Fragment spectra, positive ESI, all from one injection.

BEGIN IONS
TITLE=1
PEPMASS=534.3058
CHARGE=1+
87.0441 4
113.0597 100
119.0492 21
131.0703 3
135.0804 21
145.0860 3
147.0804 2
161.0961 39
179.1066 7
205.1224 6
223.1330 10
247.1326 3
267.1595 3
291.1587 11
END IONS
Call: Likely formula C29H40O8 ([M+NH4]+, ion C29H44NO8+). RT = 5.1 min

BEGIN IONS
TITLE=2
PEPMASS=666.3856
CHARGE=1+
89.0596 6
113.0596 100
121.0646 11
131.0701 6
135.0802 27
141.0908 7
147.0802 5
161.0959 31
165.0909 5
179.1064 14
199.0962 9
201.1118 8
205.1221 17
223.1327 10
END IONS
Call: Likely formula C35H52O11 ([M+NH4]+, ion C35H56NO11+). Class: Benzene and substituted derivatives. RT = 5.1 min.
Ranked candidates for C35H52O11 [M+NH4]+: C=C(C)C(=O)OCCOCCOCCOc1ccc(C(C)(C)c2ccc(OCCOCCOCCOCCOCCO)cc2)cc1 (in silico) (8%) | C=C(C)C(=O)OCCOCCOCCOCCOCCOCCOc1ccc(C(C)(C)c2ccc(OCCOCCO)cc2)cc1 (in silico) (5%) | none of these (87%)

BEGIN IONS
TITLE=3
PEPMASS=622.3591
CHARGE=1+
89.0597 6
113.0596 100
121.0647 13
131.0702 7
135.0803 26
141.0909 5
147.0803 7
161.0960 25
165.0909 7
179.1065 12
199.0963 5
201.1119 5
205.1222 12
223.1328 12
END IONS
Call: Tentative composition C33H52NO10+. RT = 5.1 min.
Ranked candidates for C33H48O10 [M+NH4]+: C=C(C)C(=O)OCCOCCOCCOc1ccc(C(C)(C)c2ccc(OCCOCCOCCOCCO)cc2)cc1 (in silico) (15%) | none of these (85%)

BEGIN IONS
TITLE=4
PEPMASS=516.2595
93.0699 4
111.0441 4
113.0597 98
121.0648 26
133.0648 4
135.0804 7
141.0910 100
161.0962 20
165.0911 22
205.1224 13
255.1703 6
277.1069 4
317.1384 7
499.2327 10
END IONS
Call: Assigned ions: 165.0911 C10H13O2+, 141.0910 C8H13O2+, 121.0648 C8H9O+, 113.0597 C6H9O2+. Tentative composition C28H38NO8+. RT = 5.1 min

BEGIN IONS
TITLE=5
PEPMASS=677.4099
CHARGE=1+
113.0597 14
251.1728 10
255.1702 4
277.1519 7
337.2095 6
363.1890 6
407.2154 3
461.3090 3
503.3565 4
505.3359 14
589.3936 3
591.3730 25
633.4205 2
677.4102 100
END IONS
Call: Tentative composition C33H58N4NaO9+. RT = 5.1 min

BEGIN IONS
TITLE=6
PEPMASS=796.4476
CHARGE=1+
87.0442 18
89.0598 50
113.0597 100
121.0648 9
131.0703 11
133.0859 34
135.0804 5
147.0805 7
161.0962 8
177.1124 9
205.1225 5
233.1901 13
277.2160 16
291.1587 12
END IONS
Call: Peaks explained: 133.0859 C6H13O3+, 113.0597 C6H9O2+, 89.0598 C4H9O2+, 87.0442 C4H7O2+. Tentative composition C41H66NO14+. RT = 5.2 min

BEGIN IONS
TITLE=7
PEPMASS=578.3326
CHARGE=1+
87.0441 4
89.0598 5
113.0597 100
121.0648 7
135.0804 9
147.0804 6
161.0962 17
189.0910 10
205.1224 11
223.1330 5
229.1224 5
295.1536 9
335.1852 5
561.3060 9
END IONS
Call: Peaks explained: 295.1536 C16H23O5+, 205.1224 C13H17O2+, 189.0910 C12H13O2+, 161.0962 C11H13O+, 135.0804 C9H11O+, 113.0597 C6H9O2+. Likely formula C31H44O9 ([M+NH4]+, ion C31H48NO9+). RT = 5.2 min

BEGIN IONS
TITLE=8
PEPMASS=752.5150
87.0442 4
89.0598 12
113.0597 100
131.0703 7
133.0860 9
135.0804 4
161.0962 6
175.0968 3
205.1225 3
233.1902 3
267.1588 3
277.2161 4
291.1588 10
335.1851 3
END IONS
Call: Tentatively CC(C)(C)CC(C)(C)c1ccc(OCCOCCOCCOCCOCCOCCOCCOCCOCCOCCOCCOCCO)cc1 or a related isomer (C38H70O13, [M+NH4]+). Class: Benzene and substituted derivatives. RT = 5.2 min.
Ranked candidates for C38H70O13 [M+NH4]+: CC(C)(C)CC(C)(C)c1ccc(OCCOCCOCCOCCOCCOCCOCCOCCOCCOCCOCCOCCO)cc1 (36%) | CCCCCCCCc1ccc(OCCOCCOCCOCCOCCOCCOCCOCCOCCOCCOCCOCCO)cc1 (7%) | none of these (57%)

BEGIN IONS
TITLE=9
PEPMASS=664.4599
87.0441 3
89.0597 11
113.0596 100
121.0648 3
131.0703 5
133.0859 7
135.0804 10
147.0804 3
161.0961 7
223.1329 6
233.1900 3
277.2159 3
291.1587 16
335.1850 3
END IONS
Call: Tentative composition C34H66NO11+. A better scan would help confirm this. RT = 5.2 min.
Ranked candidates for C34H62O11 [M+NH4]+: Oxtoxynol-10, CC(C)(C)CC(C)(C)c1ccc(OCCOCCOCCOCCOCCOCCOCCOCCOCCOCCO)cc1 (18%) | CCCCCCCCc1ccc(OCCOCCOCCOCCOCCOCCOCCOCCOCCOCCO)cc1 (6%) | none of these (76%)

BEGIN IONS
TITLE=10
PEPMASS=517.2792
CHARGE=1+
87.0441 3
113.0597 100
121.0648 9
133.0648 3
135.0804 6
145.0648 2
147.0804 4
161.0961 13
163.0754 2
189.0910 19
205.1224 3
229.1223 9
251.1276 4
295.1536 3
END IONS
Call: Assigned ions: 229.1223 C15H17O2+, 189.0910 C12H13O2+, 161.0961 C11H13O+, 113.0597 C6H9O2+. Likely formula C29H40O8 ([M+H]+, ion C29H41O8+). RT = 5.2 min

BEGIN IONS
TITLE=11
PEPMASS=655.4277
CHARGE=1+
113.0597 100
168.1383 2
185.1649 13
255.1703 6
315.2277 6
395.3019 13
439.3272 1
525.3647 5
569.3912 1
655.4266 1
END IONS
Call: Candidate ion formulas, none certain: C33H59N4O9+ (score 0.22, explains 100%). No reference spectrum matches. RT = 5.2 min

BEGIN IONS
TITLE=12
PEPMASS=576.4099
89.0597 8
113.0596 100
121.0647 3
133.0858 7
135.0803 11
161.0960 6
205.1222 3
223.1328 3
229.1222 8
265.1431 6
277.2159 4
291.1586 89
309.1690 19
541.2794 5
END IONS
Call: Tentatively Anapoe-X-114, CC(C)(C)CC(C)(C)c1ccc(OCCOCCOCCOCCOCCOCCOCCOCCO)cc1 or a related isomer (C30H54O9, [M+NH4]+). RT = 5.2 min.
Ranked candidates for C30H54O9 [M+NH4]+: Anapoe-X-114, CC(C)(C)CC(C)(C)c1ccc(OCCOCCOCCOCCOCCOCCOCCOCCO)cc1 (32%) | CCCCCCCCc1ccccc1OCCOCCOCCOCCOCCOCCOCCOCCO (7%) | CCCCCCCCc1ccc(OCCOCCOCCOCCOCCOCCOCCOCCO)cc1 (3%) | none of these (58%)

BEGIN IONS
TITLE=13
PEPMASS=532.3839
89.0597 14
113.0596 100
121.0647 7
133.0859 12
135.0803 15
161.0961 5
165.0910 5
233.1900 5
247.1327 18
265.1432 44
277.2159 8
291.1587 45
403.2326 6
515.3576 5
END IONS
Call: Tentative composition C28H54NO8+. RT = 5.2 min.
Ranked candidates for C28H50O8 [M+NH4]+: CC(C)(C)CC(C)(C)c1ccc(OCCOCCOCCOCCOCCOCCOCCO)cc1 (20%) | none of these (80%)

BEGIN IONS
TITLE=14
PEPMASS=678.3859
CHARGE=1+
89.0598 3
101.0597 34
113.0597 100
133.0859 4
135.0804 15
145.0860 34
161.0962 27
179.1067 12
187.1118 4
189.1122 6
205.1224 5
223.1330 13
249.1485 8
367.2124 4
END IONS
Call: Assigned ions: 145.0860 C7H13O3+, 113.0597 C6H9O2+, 101.0597 C5H9O2+. Likely formula C36H52O11 ([M+NH4]+, ion C36H56NO11+). Class: Benzene and substituted derivatives. RT = 5.3 min

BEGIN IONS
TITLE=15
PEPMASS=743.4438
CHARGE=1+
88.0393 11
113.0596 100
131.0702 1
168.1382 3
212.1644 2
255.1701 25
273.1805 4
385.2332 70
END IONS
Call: By mass alone: 88.0393 C3H6NO2+. Candidate ion formulas, none certain: C36H63N4O12+ (score 0.12, explains 100%). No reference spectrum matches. RT = 5.3 min

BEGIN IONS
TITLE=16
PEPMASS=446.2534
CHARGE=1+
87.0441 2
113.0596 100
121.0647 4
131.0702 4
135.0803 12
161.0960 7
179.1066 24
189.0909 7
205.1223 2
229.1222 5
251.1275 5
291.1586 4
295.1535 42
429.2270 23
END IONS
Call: Losses from the precursor: NH3 to 429.2270. Fragment formulas: 295.1535 C16H23O5+, 179.1066 C11H15O2+, 113.0596 C6H9O2+. Tentatively C=C(C)C(=O)OCCOCCOc1ccc(C(C)(C)c2ccc(OCCO)cc2)cc1 or a related isomer (C25H32O6, [M+NH4]+). RT = 5.3 min.
Ranked candidates for C25H32O6 [M+NH4]+: C=C(C)C(=O)OCCOCCOc1ccc(C(C)(C)c2ccc(OCCO)cc2)cc1 (36%) | none of these (64%)

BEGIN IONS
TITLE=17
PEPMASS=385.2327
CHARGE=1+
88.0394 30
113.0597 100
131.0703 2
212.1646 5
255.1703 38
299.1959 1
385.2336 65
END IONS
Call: Tentatively C=C(C)C(=O)OCCOC(=O)NC1CC(C)(C)CC(C)(CNC(=O)OC)C1 or a related isomer (C19H32N2O6, [M+H]+). Class: Carboxylic acids and derivatives. RT = 5.3 min.
Ranked candidates for C19H32N2O6 [M+H]+: C=C(C)C(=O)OCCOC(=O)NC1CC(C)(C)CC(C)(CNC(=O)OC)C1 (41%) | C=C(C)C(=O)OCCOC(=O)NCC1(C)CC(NC(=O)OC)CC(C)(C)C1 (in silico) (8%) | none of these (51%)

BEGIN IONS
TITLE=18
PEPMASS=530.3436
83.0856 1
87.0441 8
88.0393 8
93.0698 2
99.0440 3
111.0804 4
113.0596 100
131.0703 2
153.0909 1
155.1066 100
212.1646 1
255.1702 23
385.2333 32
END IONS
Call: Fragments: 385.2333 C19H33N2O6+, 155.1066 C9H15O2+, 113.0596 C6H9O2+. Likely formula C26H44N2O8 ([M+NH4]+, ion C26H48N3O8+). Class: Carboxylic acids and derivatives. RT = 5.3 min

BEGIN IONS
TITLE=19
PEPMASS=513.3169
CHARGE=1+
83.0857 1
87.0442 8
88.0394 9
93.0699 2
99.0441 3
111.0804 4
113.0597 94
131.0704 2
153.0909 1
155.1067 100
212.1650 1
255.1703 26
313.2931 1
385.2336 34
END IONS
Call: Tentative composition C26H45N2O8+. RT = 5.3 min

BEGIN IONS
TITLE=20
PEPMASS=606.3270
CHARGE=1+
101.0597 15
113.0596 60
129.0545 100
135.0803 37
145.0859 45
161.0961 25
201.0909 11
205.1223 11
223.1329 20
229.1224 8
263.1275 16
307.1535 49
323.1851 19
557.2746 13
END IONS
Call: Candidate ion formulas, none certain: C32H48NO10+ (score 0.69, explains 100%). The first would be C32H44O10 as [M+NH4]+. Assuming C32H48NO10+: fragments: 307.1535 C17H23O5+, 129.0545 C6H9O3+, 113.0596 C6H9O2+. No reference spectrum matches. RT = 5.4 min

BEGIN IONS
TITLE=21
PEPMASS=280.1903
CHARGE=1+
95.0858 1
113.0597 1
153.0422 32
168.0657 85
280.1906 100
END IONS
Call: Likely formula C16H25NO3 ([M+H]+, ion C16H26NO3+). RT = 5.4 min.
Ranked candidates for C16H25NO3 [M+H]+: octyl 3-amino-4-methoxybenzoate, CCCCCCCCOC(=O)c1ccc(OC)c(N)c1 (12%) | octan-2-yl 3-amino-4-methoxybenzoate, CCCCCCC(C)OC(=O)c1ccc(OC)c(N)c1 (7%) | 2-ethylhexyl 3-amino-4-methoxybenzoate, CCCCC(CC)COC(=O)c1ccc(OC)c(N)c1 (4%) | none of these (77%)

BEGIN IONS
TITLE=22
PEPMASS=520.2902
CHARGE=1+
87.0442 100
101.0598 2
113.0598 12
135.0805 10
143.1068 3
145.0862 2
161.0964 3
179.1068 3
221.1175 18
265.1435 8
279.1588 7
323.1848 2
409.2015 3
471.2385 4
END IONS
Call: Assigned ions: 221.1175 C13H17O3+, 87.0442 C4H7O2+. Tentative composition C28H42NO8+. RT = 5.4 min

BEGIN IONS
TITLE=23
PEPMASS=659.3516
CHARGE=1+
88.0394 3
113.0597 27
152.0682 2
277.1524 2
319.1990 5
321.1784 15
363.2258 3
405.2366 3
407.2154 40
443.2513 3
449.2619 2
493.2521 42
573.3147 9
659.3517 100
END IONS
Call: Fragments: 493.2521 C23H38N2NaO8+, 407.2154 C19H32N2NaO6+. Likely formula C33H52N2O10 ([M+Na]+, ion C33H52N2NaO10+). RT = 5.4 min

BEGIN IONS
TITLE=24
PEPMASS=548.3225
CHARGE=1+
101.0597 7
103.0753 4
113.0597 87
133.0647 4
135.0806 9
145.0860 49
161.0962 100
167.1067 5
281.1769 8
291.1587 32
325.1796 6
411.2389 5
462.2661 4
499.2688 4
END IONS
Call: Candidate ion formulas, none certain: C30H46NO8+ (score 0.77, explains 95%). Assuming C30H46NO8+: fragment formulas: 161.0962 C11H13O+, 145.0860 C7H13O3+, 113.0597 C6H9O2+. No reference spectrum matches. RT = 5.4 min

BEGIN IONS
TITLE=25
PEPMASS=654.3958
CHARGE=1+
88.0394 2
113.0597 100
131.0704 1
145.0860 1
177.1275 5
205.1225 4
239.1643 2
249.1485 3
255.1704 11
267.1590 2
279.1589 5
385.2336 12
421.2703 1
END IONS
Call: Tentative composition C33H56N3O10+. RT = 5.5 min

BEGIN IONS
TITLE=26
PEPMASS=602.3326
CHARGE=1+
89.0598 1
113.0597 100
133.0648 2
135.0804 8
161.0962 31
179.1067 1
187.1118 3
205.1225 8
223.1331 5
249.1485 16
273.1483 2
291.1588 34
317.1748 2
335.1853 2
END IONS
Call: Fragments: 291.1588 C17H23O4+, 249.1485 C15H21O3+, 161.0962 C11H13O+, 113.0597 C6H9O2+. Tentatively C=C(C)C(=O)OCCOCCOCCOc1ccc(C(C)(C)c2ccc(OCCOCCOC(=O)C(=C)C)cc2)cc1 (C33H44O9, [M+NH4]+). Class: Benzene and substituted derivatives. RT = 5.5 min.
Ranked candidates for C33H44O9 [M+NH4]+: C=C(C)C(=O)OCCOCCOCCOc1ccc(C(C)(C)c2ccc(OCCOCCOC(=O)C(=C)C)cc2)cc1 (67%) | none of these (33%)

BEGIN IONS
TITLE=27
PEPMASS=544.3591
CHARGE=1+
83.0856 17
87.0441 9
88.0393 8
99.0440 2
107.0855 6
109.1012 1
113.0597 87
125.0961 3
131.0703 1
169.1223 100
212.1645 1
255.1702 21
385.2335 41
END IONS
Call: Main product ions: 169.1223 C10H17O2+, 113.0597 C6H9O2+. Tentative composition C27H50N3O8+. RT = 5.5 min

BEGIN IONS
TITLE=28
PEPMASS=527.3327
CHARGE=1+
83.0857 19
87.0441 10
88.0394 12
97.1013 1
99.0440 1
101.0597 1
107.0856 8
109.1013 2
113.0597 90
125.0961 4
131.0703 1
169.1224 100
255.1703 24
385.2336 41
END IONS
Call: Tentative composition C27H47N2O8+. RT = 5.5 min

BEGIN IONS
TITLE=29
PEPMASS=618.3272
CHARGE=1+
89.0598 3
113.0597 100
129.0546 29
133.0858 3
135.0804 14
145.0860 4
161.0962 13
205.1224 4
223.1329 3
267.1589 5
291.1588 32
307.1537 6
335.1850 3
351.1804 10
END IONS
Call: Main product ions: 291.1588 C17H23O4+, 129.0546 C6H9O3+, 113.0597 C6H9O2+. Tentatively C=C(C)C(=O)OCCOCC(O)COc1ccc(C(C)(C)c2ccc(OCC(O)COCCOC(=O)C(=C)C)cc2)cc1 or a related isomer (C33H44O10, [M+NH4]+). Class: Benzene and substituted derivatives. RT = 5.6 min

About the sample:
Organism or sample type: Homo sapiens
Acquired on: Q Exactive
Method: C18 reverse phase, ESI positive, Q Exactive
Material: tooth powder
Extract: methanol-water (1:1)
Clinical group: no disease reported
Data set: phase2 1000 teeth
